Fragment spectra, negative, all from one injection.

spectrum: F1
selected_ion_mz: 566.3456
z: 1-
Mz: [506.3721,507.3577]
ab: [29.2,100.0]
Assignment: Best ion formula, uncertain: C27H53NO9P-. It comes off at 5689 s. Collision energy 35.

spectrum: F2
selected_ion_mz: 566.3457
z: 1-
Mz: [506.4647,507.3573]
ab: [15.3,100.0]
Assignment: Best ion formula, uncertain: C27H53NO9P-. A better scan would help confirm this. It comes off at 5691 s. Collision energy 35.

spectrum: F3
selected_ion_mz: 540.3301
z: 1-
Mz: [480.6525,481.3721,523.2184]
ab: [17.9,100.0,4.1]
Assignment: Best ion formula, uncertain: C25H51NO9P-. Some main peaks are unassigned, so the spectrum may be mixed. It comes off at 5668 s. Collision energy 35.

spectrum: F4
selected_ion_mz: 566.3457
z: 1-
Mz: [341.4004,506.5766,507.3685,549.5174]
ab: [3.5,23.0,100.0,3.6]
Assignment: Best ion formula, uncertain: C27H53NO9P-. A better scan would help confirm this. Some main peaks are unassigned, so the spectrum may be mixed. It comes off at 5694 s. Collision energy 35.

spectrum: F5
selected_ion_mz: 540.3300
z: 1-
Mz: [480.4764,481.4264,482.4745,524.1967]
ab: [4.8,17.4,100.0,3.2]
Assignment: Best ion formula, uncertain: C25H51NO9P-. This ion alone may not settle the call. Some main peaks are unassigned, so the spectrum may be mixed. It comes off at 5630 s. Collision energy 35.

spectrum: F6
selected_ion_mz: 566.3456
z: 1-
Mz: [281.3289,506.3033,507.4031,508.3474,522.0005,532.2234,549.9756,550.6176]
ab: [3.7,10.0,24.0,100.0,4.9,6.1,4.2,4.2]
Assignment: Ion formula C27H53NO9P-; adduct and structure open. A better scan would help confirm this. It comes off at 5636 s. Collision energy 35.

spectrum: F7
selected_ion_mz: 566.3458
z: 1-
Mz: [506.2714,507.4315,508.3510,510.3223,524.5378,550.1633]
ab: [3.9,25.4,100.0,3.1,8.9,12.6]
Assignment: Ion formula C27H53NO9P-; adduct and structure open. A better scan would help confirm this. It comes off at 5632 s. Collision energy 35.

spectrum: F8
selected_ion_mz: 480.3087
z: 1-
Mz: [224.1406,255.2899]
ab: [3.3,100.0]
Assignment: Best ion formula, uncertain: C23H47NO7P-. A better scan would help confirm this. Some main peaks are unassigned, so the spectrum may be mixed. It comes off at 5631 s. Collision energy 35.

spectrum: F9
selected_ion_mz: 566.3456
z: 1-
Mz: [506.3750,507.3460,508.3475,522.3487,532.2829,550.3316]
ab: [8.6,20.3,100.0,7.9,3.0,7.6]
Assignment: Best ion formula, uncertain: C27H53NO9P-. A better scan would help confirm this. It comes off at 5690 s. Collision energy 35.

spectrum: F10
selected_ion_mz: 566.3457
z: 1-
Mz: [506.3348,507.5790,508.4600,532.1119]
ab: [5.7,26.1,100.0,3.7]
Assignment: Best ion formula, uncertain: C27H53NO9P-. A better scan would help confirm this. Some main peaks are unassigned, so the spectrum may be mixed. It comes off at 5684 s. Collision energy 35.

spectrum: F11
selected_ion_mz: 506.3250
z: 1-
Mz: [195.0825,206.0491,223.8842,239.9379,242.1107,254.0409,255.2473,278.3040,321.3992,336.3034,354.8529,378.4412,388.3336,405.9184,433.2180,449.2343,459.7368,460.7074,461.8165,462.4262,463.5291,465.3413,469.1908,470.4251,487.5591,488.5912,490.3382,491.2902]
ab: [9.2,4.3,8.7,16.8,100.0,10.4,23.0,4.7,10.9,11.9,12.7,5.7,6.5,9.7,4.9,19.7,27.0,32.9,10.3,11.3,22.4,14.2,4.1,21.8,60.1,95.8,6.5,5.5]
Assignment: Best ion formula, uncertain: C25H49NO7P-. This ion alone may not settle the call. Some main peaks are unassigned, so the spectrum may be mixed. It comes off at 5673 s. Collision energy 35.

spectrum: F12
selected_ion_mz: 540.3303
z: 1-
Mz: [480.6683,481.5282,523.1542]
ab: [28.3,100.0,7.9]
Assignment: Best ion formula, uncertain: C25H51NO9P-. Some main peaks are unassigned, so the spectrum may be mixed. It comes off at 5694 s. Collision energy 35.

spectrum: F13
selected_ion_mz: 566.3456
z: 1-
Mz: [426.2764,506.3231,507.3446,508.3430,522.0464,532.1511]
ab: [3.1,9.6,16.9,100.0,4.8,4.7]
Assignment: Assigned ions: 508.3430 C25H51NO7P-, 507.3446 C26H52O7P-, 506.3231 C25H49NO7P-. Best ion formula, uncertain: C27H53NO9P-. Estimated probability 0.63. It comes off at 5660 s. Collision energy 35.

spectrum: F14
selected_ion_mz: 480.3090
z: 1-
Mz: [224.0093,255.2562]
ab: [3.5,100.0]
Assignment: Best ion formula, uncertain: C23H47NO7P-. This ion alone may not settle the call. Estimated probability 0.59. The spectrum may be mixed. It comes off at 5663 s. Collision energy 35.

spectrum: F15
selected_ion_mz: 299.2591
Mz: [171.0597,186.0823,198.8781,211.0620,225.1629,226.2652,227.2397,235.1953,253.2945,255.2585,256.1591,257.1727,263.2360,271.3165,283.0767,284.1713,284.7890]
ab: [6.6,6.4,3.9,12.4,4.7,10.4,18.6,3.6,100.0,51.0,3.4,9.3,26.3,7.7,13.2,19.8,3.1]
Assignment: Best ion formula, uncertain: C18H35O3-. Some main peaks are unassigned, so the spectrum may be mixed. It comes off at 5701 s. Collision energy 35.

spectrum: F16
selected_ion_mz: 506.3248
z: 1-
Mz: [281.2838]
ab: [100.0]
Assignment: Best ion formula, uncertain: C25H49NO7P-. This ion alone may not settle the call. Estimated probability 0.53. It comes off at 5645 s. Collision energy 35.

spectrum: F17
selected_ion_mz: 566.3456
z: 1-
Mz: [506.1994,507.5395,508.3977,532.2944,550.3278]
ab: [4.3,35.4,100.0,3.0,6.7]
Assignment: Best ion formula, uncertain: C27H53NO9P-. A better scan would help confirm this. Some main peaks are unassigned, so the spectrum may be mixed. It comes off at 5657 s. Collision energy 35.

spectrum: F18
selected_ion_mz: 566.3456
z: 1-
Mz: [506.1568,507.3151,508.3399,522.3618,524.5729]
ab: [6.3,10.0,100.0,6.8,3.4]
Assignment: Best ion formula, uncertain: C27H53NO9P-. A better scan would help confirm this. Estimated probability 0.70. It comes off at 5687 s. Collision energy 35.

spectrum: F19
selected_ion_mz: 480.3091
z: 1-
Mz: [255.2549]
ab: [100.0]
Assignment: Best ion formula, uncertain: C23H47NO7P-. A better scan would help confirm this. It comes off at 5636 s. Collision energy 35.

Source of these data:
Listed for the study as a whole: Petroselinum crispum, blank sample
Mass spectrometer: LTQ-FT (Thermo Fisher Scientific)
This injection: treatment: cultivation shelf grown, 34S labeled; tissue: root; organism: Petroselinum crispum; cultivar: Paramount
Dataset: LC-MS analysis of parsley
